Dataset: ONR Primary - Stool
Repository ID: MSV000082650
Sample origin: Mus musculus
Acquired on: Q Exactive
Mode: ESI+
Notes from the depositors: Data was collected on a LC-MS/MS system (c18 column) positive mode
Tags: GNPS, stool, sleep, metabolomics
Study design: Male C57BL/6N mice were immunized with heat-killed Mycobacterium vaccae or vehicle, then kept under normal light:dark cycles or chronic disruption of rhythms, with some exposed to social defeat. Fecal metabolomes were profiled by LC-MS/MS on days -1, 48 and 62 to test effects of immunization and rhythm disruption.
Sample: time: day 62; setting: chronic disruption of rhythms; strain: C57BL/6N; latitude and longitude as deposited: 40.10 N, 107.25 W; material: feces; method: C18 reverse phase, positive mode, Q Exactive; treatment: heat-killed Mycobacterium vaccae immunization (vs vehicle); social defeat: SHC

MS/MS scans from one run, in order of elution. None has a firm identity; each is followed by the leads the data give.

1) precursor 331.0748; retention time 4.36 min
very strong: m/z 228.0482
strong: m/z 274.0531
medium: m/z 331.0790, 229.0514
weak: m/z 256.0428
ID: Best ion formula, uncertain: C16H15N2O4S+. Likely class: Carboxylic acids and derivatives. Confidence 0.70.
Fragment ions: m/z 228.0482 C13H10NOS+; m/z 256.0428 C14H10NO2S+ (C2H5NO2 lost); m/z 274.0531 C14H12NO3S+ (C2H3NO lost); m/z 331.0790 C16H15N2O4S+ precursor
Structure candidates for C16H14N2O4S [M+H]+, most likely first: CC(C(=O)NCC(=O)O)c1ccc2oc(-c3cccs3)nc2c1 (in silico) 0.12; not listed 0.88

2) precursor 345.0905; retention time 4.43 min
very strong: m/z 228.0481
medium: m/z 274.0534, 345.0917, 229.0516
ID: Formula candidates: C17H17N2O4S+, score 0.82. If right, neutral C17H16N2O4S, [M+H]+. Assuming C17H17N2O4S+: peaks explained: 274.0534 C14H12NO3S+, 228.0481 C13H10NOS+.

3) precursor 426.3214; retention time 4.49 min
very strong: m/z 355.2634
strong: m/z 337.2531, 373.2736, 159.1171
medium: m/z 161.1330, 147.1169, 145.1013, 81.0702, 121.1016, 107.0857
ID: Likely Muricholic acid, CC(CCC(=O)O)C1CCC2C3C(O)C(O)C4CC(O)CCC4(C)C3CCC12C (C24H40O5, [M+NH4]+). Likely class: Steroids and steroid derivatives. Confidence 0.73.
Fragment ions: m/z 81.0702 C6H9+; m/z 107.0857 C8H11+; m/z 121.1016 C9H13+; m/z 145.1013 C11H13+; m/z 147.1169 C11H15+; m/z 159.1171 C12H15+; m/z 161.1330 C12H17+; m/z 337.2531 C24H33O+ (H11NO4 lost); m/z 355.2634 C24H35O2+ (H9NO3 lost); m/z 373.2736 C24H37O3+ (2 H2O + NH3 lost)
Structure candidates for C24H40O5 [M+NH4]+, most likely first: Muricholic acid, CC(CCC(=O)O)C1CCC2C3C(O)C(O)C4CC(O)CCC4(C)C3CCC12C 0.73; CC(CCC(=O)O)C1CCC2C3C(O)CC4CC(O)CCC4(C)C3C(O)CC12C 0.05; not listed 0.22

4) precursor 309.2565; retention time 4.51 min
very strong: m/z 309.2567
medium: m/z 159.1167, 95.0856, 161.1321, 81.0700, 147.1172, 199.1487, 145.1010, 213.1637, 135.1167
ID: Best ion formula, uncertain: C23H33+. Another ion of the same compound would help confirm this. Confidence 0.86.
Fragment ions: m/z 81.0700 C6H9+; m/z 95.0856 C7H11+; m/z 135.1167 C10H15+; m/z 145.1010 C11H13+; m/z 147.1172 C11H15+; m/z 159.1167 C12H15+; m/z 161.1321 C12H17+; m/z 199.1487 C15H19+; m/z 213.1637 C16H21+ (C7H12 lost); m/z 309.2567 C23H33+ precursor

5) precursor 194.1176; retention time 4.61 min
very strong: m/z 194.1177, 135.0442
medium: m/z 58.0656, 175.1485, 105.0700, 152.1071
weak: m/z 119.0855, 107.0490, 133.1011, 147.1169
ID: [M]+ of C11H16NO2; best candidate, uncertain: (4-carboxyphenyl)methyl-trimethylazanium, C[N+](C)(C)Cc1ccc(C(=O)O)cc1. Confidence 0.54.
Fragment ions: m/z 58.0656 C3H8N+; m/z 105.0700 C8H9+ (C3H7NO2 lost); m/z 107.0490 C7H7O+ (C4H9NO lost); m/z 119.0855 C9H11+ (C2H5NO2 lost); m/z 133.1011 C10H13+ (CH3NO2 lost); m/z 135.0442 C8H7O2+ (C3H9N lost); m/z 152.1071 C9H14NO+ (C2H2O lost); m/z 194.1177 C11H16NO2+ precursor
Structure candidates for C11H16NO2 [M]+, most likely first: (4-carboxyphenyl)methyl-trimethylazanium, C[N+](C)(C)Cc1ccc(C(=O)O)cc1 0.54; (3-carboxyphenyl)methyl-trimethylazanium, C[N+](C)(C)Cc1cccc(C(=O)O)c1 0.06; not listed 0.40

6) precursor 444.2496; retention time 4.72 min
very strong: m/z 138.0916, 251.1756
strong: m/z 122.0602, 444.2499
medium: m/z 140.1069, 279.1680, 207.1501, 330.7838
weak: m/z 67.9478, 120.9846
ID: Formula candidates: C24H34N3O5+, score 0.70. If right, neutral C24H33N3O5, [M+H]+. Assuming C24H34N3O5+: assigned ions: 251.1756 C14H23N2O2+, 207.1501 C12H19N2O+, 140.1069 C8H14NO+, 138.0916 C8H12NO+, 122.0602 C7H8NO+.

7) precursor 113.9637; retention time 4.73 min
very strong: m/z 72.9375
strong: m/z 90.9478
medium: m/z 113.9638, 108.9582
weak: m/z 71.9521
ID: Probably not a sample metabolite as such: iron adduct ion, FeC2H4NO+. Confidence 0.96.

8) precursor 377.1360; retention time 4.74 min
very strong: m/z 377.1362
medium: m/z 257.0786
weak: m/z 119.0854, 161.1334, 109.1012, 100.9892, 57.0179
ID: Ion C21H22NaO5+, likely [M+Na]+ of C21H22O5; structure open. Confidence 0.85.
Fragment ions: m/z 109.1012 C8H13+; m/z 119.0854 C9H11+; m/z 161.1334 C12H17+; m/z 257.0786 C13H14NaO4+; m/z 377.1362 C21H22NaO5+ precursor
Structure candidates for C21H22O5 [M+Na]+, most likely first: isoxanthohumol, COc1cc(O)c(CC=C(C)C)c2c1C(=O)CC(c1ccc(O)cc1)O2 0.30; not listed 0.70

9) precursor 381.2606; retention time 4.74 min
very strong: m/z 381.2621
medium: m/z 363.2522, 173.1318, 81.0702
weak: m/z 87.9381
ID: Best ion formula, uncertain: C20H38NaO5+. This scan alone may not settle the call. Confidence 0.71.
Fragment ions: m/z 81.0702 C6H9+; m/z 173.1318 C13H17+; m/z 363.2522 C20H36NaO4+ (H2O lost); m/z 381.2621 C20H38NaO5+ precursor

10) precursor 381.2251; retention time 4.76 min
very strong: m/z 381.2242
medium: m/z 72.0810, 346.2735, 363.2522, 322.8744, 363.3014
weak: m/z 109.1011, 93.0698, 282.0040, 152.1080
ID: Fragments with one fitting formula: 109.1011 C8H13+, 93.0698 C7H9+, 72.0810 C4H10N+.

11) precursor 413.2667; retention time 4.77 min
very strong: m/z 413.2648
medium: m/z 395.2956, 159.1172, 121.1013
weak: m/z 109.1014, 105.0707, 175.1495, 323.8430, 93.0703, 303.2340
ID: Best ion formula, uncertain: C24H38NaO4+. This scan alone may not settle the call.

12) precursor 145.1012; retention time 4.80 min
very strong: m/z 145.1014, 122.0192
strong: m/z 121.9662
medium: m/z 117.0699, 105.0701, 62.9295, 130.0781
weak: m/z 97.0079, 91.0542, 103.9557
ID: Ion formula C11H13+; adduct and structure open. This scan alone may not settle the call.

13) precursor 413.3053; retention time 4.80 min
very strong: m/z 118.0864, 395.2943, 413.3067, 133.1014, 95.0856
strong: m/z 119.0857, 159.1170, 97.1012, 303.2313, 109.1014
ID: Ion formula C27H41O3+; adduct and structure open. Likely class: Steroids and steroid derivatives. Confidence 0.92.
Fragment ions: m/z 95.0856 C7H11+; m/z 97.1012 C7H13+; m/z 109.1014 C8H13+; m/z 119.0857 C9H11+; m/z 133.1014 C10H13+; m/z 159.1170 C12H15+; m/z 303.2313 C20H31O2+; m/z 395.2943 C27H39O2+ (H2O lost); m/z 413.3067 C27H41O3+ precursor
Structure candidates for C27H40O3 [M+H]+, most likely first: Calcipotriol, C=C1C(=CC=C2CCCC3(C)C2CCC3C(C)C=CC(O)C2CC2)CC(O)CC1O 0.10; not listed 0.90

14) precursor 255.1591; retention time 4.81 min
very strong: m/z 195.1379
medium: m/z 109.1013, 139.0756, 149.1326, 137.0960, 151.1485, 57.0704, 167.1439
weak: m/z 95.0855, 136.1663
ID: Ion C14H23O4+, likely [M+H]+ of C14H22O4; structure open. Confidence 0.89.
Fragment ions: m/z 57.0704 C4H9+; m/z 95.0855 C7H11+; m/z 109.1013 C8H13+; m/z 137.0960 C9H13O+; m/z 139.0756 C8H11O2+; m/z 149.1326 C11H17+; m/z 151.1485 C11H19+; m/z 167.1439 C11H19O+ (C3H4O3 lost); m/z 195.1379 C12H19O2+ (C2H4O2 lost)

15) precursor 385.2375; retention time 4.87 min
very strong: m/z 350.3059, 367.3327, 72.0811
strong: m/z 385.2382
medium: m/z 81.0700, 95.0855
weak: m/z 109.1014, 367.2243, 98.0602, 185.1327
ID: Ion formula C24H33O4+; adduct and structure open. This scan alone may not settle the call. Some main peaks are unassigned, so the spectrum may be mixed.

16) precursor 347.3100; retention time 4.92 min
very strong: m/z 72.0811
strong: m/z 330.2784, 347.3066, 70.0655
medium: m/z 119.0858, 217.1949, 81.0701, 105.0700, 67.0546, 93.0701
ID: Fragments with one fitting formula: 119.0858 C9H11+, 105.0700 C8H9+, 93.0701 C7H9+, 81.0701 C6H9+, 72.0811 C4H10N+, 70.0655 C4H8N+, 67.0546 C5H7+.

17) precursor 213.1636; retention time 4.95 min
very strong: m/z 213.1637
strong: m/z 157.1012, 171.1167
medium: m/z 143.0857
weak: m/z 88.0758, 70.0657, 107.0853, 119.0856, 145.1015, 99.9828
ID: Mass differences fit C3H6 to 171.1167, C4H8 to 157.1012, C5H8 to 145.1015. Fragments with one fitting formula: 171.1167 C13H15+, 157.1012 C12H13+, 145.1015 C11H13+, 143.0857 C11H11+, 119.0856 C9H11+, 107.0853 C8H11+.

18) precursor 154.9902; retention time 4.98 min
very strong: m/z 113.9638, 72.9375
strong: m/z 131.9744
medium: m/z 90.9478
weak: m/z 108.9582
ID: Likely inorganic or metal-containing ion. Confidence 0.80.

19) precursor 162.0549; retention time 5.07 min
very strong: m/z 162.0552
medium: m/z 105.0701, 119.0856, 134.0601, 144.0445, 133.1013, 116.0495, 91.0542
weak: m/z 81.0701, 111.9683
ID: Ion C9H8NO2+, likely [M+H]+ of C9H7NO2; structure open.

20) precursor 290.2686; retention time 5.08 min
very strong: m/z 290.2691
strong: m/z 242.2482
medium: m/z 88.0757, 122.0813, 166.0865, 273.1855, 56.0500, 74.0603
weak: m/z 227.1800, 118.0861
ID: Ion C16H36NO3+, likely [M+H]+ of C16H35NO3; structure open. Likely class: Organonitrogen compounds. Confidence 0.86.
Fragment ions: m/z 56.0500 C3H6N+; m/z 74.0603 C3H8NO+; m/z 88.0757 C4H10NO+; m/z 118.0861 C5H12NO2+; m/z 122.0813 C4H12NO3+; m/z 242.2482 C15H32NO+ (CH4O2 lost); m/z 290.2691 C16H36NO3+ precursor
Structure candidates for C16H35NO3 [M+H]+, most likely first: N,N-bis(2-hydroxyethyl)dodecan-1-amine oxide, CCCCCCCCCCCC[N+]([O-])(CCO)CCO 0.49; not listed 0.51

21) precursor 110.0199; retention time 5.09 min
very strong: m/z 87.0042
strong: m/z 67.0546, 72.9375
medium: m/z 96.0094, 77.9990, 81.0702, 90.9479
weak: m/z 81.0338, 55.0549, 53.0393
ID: Probably not a sample metabolite as such: magnesium adduct ion, MgC2H4N3O+. This scan alone may not settle the call. Confidence 0.90.

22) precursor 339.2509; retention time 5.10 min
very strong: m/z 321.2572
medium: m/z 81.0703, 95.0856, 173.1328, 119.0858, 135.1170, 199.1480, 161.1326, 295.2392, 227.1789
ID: Fragments with one fitting formula: 135.1170 C10H15+, 119.0858 C9H11+, 95.0856 C7H11+, 81.0703 C6H9+.

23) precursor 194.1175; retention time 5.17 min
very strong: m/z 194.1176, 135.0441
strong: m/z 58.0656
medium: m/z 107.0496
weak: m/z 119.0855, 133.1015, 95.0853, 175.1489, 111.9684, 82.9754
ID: [M]+ of C11H16NO2; best candidate, uncertain: (4-carboxyphenyl)methyl-trimethylazanium, C[N+](C)(C)Cc1ccc(C(=O)O)cc1. Confidence 0.57.
Fragment ions: m/z 58.0656 C3H8N+; m/z 107.0496 C7H7O+ (C4H9NO lost); m/z 119.0855 C9H11+ (C2H5NO2 lost); m/z 135.0441 C8H7O2+ (C3H9N lost); m/z 194.1176 C11H16NO2+ precursor
Structure candidates for C11H16NO2 [M]+, most likely first: (4-carboxyphenyl)methyl-trimethylazanium, C[N+](C)(C)Cc1ccc(C(=O)O)cc1 0.57; (3-carboxyphenyl)methyl-trimethylazanium, C[N+](C)(C)Cc1cccc(C(=O)O)c1 0.06; not listed 0.37

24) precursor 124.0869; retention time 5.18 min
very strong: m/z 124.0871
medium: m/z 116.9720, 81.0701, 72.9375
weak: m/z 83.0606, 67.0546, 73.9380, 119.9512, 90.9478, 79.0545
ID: Ion formula C6H10N3+; adduct and structure open.

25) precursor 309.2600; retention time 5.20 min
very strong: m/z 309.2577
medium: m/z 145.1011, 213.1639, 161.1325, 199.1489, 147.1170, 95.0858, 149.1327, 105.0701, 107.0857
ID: Best ion formula, uncertain: C23H33+. Confidence 0.71.
Fragment ions: m/z 95.0858 C7H11+; m/z 105.0701 C8H9+; m/z 107.0857 C8H11+; m/z 145.1011 C11H13+; m/z 147.1170 C11H15+; m/z 149.1327 C11H17+; m/z 161.1325 C12H17+; m/z 199.1489 C15H19+; m/z 213.1639 C16H21+ (C7H12 lost); m/z 309.2577 C23H33+ precursor

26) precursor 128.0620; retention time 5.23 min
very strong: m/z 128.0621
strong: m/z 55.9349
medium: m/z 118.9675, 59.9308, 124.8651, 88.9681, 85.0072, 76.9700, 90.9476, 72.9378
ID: Likely inorganic or metal-containing ion. Confidence 0.80.

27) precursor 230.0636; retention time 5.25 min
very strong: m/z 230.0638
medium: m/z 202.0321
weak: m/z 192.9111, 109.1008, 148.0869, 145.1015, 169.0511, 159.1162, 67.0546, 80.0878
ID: Ion C13H12NOS+, likely [M+H]+ of C13H11NOS; structure open. This scan alone may not settle the call. Confidence 0.85.
Fragment ions: m/z 67.0546 C5H7+; m/z 202.0321 C11H8NOS+ (C2H4 lost); m/z 230.0638 C13H12NOS+ precursor
Structure candidates for C13H11NOS [M+H]+, most likely first: CCN1C(=O)c2cccc3c(S)ccc1c23 (in silico) 0.11; not listed 0.89

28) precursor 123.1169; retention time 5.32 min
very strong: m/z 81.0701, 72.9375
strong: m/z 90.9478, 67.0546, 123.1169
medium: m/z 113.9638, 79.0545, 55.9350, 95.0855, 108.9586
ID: Ion formula C9H15+; adduct and structure open. This scan alone may not settle the call. Confidence 0.98.
Fragment ions: m/z 67.0546 C5H7+ (C4H8 lost); m/z 79.0545 C6H7+ (C3H8 lost); m/z 81.0701 C6H9+ (C3H6 lost); m/z 95.0855 C7H11+ (C2H4 lost); m/z 123.1169 C9H15+ precursor

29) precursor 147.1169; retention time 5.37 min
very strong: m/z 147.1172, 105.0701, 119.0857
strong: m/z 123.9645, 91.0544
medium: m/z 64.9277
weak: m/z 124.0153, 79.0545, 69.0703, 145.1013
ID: Best ion formula, uncertain: C11H15+. Confidence 0.89.
Fragment ions: m/z 69.0703 C5H9+ (C6H6 lost); m/z 79.0545 C6H7+ (C5H8 lost); m/z 91.0544 C7H7+ (C4H8 lost); m/z 105.0701 C8H9+ (C3H6 lost); m/z 119.0857 C9H11+ (C2H4 lost); m/z 147.1172 C11H15+ precursor

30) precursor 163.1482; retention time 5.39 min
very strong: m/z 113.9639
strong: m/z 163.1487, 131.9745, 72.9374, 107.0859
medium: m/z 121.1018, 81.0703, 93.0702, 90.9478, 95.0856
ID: Ion formula C12H19+; adduct and structure open. This scan alone may not settle the call. Some main peaks are unassigned, so the spectrum may be mixed.

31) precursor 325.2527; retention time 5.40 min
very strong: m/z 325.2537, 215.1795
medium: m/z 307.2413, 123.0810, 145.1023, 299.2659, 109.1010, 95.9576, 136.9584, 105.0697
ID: Best ion formula, uncertain: C23H33O+. Confidence 0.82.
Fragment ions: m/z 105.0697 C8H9+; m/z 109.1010 C8H13+; m/z 123.0810 C8H11O+; m/z 145.1023 C11H13+; m/z 215.1795 C16H23+; m/z 307.2413 C23H31+ (H2O lost); m/z 325.2537 C23H33O+ precursor
Structure candidates for C23H32O [M+H]+, most likely first: 2,8-bis(4-methylphenyl)nonan-5-ol, Cc1ccc(C(C)CCC(O)CCC(C)c2ccc(C)cc2)cc1 0.29; CC(C=O)=CC=C(C)Cc1cc2c(cc1C)C(C)(C)CCC2(C)C 0.11; C=C1CCC(C=CC=CCC=CCC=CC=CCCC=CCC)O1 0.08; not listed 0.52

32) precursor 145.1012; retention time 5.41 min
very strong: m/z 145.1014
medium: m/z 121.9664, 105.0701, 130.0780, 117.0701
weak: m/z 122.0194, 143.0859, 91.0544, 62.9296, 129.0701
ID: Ion formula C11H13+; adduct and structure open. Confidence 1.00.
Fragment ions: m/z 91.0544 C7H7+ (C4H6 lost); m/z 105.0701 C8H9+ (C3H4 lost); m/z 117.0701 C9H9+ (C2H4 lost); m/z 129.0701 C10H9+ (CH4 lost); m/z 130.0780 C10H10+•; m/z 145.1014 C11H13+ precursor

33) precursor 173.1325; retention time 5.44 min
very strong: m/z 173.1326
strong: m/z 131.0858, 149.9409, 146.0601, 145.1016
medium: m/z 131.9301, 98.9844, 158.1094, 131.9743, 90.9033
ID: Ion formula C13H17+; adduct and structure open. Possibly formed in the source.

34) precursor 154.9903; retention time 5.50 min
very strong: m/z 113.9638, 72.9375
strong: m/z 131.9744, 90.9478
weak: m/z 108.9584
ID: Likely inorganic or metal-containing ion. Confidence 0.80.
